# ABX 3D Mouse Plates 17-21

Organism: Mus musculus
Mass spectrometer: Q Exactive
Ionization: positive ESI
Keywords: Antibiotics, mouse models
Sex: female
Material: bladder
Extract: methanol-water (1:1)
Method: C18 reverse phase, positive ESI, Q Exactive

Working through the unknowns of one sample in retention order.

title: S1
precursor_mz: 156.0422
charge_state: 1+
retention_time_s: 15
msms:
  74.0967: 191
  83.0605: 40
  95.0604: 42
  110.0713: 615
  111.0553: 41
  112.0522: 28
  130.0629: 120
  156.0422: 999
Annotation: Likely inorganic or metal-containing ion. This scan alone may not settle the call.

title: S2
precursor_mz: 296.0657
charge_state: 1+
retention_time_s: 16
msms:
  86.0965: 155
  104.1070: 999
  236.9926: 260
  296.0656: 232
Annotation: Precursor loses C3H9N to 236.9926. Fragments: 236.9926 C5H11KO6P+, 104.1070 C5H14NO+, 86.0965 C5H12N+. [M+K]+ of C8H20NO6P, probably Glycero-3-phosphocholine, C[N+](C)(C)CCOP(=O)([O-])OCC(O)CO. Class: Glycerophospholipids.
Structure candidates for C8H20NO6P [M+K]+, most likely first: Glycero-3-phosphocholine, C[N+](C)(C)CCOP(=O)([O-])OCC(O)CO: 0.87; not listed: 0.13

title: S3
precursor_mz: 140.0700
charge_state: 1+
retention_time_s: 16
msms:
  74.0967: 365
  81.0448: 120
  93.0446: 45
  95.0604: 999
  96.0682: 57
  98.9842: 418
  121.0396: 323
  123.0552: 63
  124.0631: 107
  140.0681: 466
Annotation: Best ion formula, uncertain: C7H10NO2+. This scan alone may not settle the call. Some main peaks are unassigned, so the spectrum may be mixed.
